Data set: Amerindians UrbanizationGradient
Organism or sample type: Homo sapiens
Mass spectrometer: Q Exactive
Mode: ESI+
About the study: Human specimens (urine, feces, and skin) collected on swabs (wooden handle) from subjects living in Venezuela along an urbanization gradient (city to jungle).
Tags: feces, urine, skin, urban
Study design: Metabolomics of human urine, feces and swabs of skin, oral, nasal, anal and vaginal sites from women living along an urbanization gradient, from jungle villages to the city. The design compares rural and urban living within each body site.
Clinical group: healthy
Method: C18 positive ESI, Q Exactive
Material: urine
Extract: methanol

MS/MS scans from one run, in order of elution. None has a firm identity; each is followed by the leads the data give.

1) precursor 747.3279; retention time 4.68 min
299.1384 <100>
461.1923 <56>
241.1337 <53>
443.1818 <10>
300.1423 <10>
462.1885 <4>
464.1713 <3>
[M+H]+ of C39H46N4O11; a weak lead is C=CC1=C(C)C(=Cc2[nH]c(Cc3[nH]c(C=C4NC(=O)C(C)=C4C=C)c(C)c3CCC(=O)OCC3OC(O)C(O)C(O)C3O)c(CCC(=O)O)c2C)NC1=O or something close to it.
Fragment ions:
  461.1923 C23H29N2O8+
  443.1818 C23H27N2O7+
  299.1384 C17H19N2O3+
  241.1337 C15H17N2O+
Ranked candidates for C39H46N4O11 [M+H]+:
  C=CC1=C(C)C(=Cc2[nH]c(Cc3[nH]c(C=C4NC(=O)C(C)=C4C=C)c(C)c3CCC(=O)OCC3OC(O)C(O)C(O)C3O)c(CCC(=O)O)c2C)NC1=O: 0.08
  C=CC1=C(C)C(=Cc2[nH]c(Cc3[nH]c(C=C4NC(=O)C(C)=C4C=C)c(C)c3CCC(=O)O)c(CCC(=O)OC3OC(CO)C(O)C(O)C3O)c2C)NC1=O: 0.08
  C=CC1=C(C)C(=Cc2[nH]c(Cc3[nH]c(C=C4NC(=O)C(C)=C4C=C)c(C)c3CCC(=O)O)c(CCC(=O)OC3C(O)OC(CO)C(O)C3O)c2C)NC1=O (in silico): 0.03
  none of these: 0.81

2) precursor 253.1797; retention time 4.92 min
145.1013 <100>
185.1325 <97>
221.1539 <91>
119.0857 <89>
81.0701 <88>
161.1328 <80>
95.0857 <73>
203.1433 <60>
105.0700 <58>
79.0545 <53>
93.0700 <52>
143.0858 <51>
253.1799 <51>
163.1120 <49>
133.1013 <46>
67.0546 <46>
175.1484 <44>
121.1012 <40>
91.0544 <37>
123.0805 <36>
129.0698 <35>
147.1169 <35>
Ion C15H25O3+, likely [M+H]+ of C15H24O3; structure open.
Fragment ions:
  253.1799 C15H25O3+ (precursor)
  221.1539 C14H21O2+
  203.1433 C14H19O+
  185.1325 C14H17+
  175.1484 C13H19+
  163.1120 C11H15O+
  161.1328 C12H17+
  147.1169 C11H15+
  133.1013 C10H13+
  129.0698 C10H9+
  123.0805 C8H11O+
  121.1012 C9H13+
  119.0857 C9H11+
  105.0700 C8H9+
  95.0857 C7H11+
  93.0700 C7H9+
  91.0544 C7H7+
  81.0701 C6H9+
  79.0545 C6H7+
  67.0546 C5H7+

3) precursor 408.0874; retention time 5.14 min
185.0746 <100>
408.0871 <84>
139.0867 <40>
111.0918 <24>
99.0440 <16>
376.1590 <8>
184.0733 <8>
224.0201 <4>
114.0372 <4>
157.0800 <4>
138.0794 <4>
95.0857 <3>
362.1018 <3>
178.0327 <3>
Ion formula probably C18H22N3O2S3+.
Fragment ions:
  408.0871 C18H22N3O2S3+ (precursor)
  224.0201 C10H10NOS2+
  185.0746 C8H13N2OS+
  139.0867 C7H11N2O+
  114.0372 C5H8NS+
  111.0918 C6H11N2+
  99.0440 C5H7O2+
Ranked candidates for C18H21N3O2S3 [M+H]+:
  CN1C2SCC1(C)C(=O)N1C2CSC1C1CSC(c2ccccc2O)=N1 (in silico): 0.17
  none of these: 0.83

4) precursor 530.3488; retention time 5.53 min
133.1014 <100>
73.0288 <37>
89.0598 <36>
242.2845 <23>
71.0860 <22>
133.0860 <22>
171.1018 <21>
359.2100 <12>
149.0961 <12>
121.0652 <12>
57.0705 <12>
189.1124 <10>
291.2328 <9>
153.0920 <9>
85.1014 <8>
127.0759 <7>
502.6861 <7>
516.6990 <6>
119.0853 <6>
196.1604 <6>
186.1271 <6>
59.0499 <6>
Fragments with one fitting formula: 153.0920 C9H13O2+, 133.1014 C10H13+, 127.0759 C7H11O2+, 121.0652 C8H9O+, 119.0853 C9H11+, 89.0598 C4H9O2+, 85.1014 C6H13+, 73.0288 C3H5O2+, 71.0860 C5H11+, 59.0499 C3H7O+, 57.0705 C4H9+. Tentative formulas, best first: C28H52NO6S+ (score 0.10, explains 86%).

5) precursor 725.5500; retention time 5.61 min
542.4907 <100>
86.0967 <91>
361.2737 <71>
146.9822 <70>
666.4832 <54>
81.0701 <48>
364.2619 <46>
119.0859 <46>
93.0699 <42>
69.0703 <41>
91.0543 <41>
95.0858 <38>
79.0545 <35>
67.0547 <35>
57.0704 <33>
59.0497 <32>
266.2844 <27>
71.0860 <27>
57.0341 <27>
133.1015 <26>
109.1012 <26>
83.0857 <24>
Fragments with one fitting formula: 133.1015 C10H13+, 119.0859 C9H11+, 109.1012 C8H13+, 95.0858 C7H11+, 93.0699 C7H9+, 91.0543 C7H7+, 86.0967 C5H12N+, 83.0857 C6H11+, 81.0701 C6H9+, 79.0545 C6H7+, 71.0860 C5H11+, 69.0703 C5H9+, 67.0547 C5H7+, 59.0497 C3H7O+, 57.0704 C4H9+, 57.0341 C3H5O+.

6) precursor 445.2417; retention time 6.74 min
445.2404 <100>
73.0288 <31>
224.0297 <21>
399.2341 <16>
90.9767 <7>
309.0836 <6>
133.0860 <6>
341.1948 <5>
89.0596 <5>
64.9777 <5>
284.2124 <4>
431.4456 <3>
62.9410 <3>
Fragments with one fitting formula: 89.0596 C4H9O2+, 73.0288 C3H5O2+. Tentative formulas, best first: C20H38NaO9+ (score 0.24, explains 68%).

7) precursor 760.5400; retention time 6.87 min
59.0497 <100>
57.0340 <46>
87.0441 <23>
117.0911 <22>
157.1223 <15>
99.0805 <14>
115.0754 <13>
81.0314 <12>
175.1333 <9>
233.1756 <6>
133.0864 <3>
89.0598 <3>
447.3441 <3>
Fragments with one fitting formula: 87.0441 C4H7O2+, 59.0497 C3H7O+, 57.0340 C3H5O+.

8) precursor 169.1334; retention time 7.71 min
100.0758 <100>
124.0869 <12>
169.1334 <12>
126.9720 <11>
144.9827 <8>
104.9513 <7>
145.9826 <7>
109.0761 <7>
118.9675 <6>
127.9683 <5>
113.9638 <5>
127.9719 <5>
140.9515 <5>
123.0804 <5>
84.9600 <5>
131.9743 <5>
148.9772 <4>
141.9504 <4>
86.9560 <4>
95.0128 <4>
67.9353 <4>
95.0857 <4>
Ion C9H17N2O+, likely [M+H]+ of C9H16N2O; structure open.
Fragment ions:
  169.1334 C9H17N2O+ (precursor)
  123.0804 C8H11O+
  109.0761 C6H9N2+
  100.0758 C5H10NO+
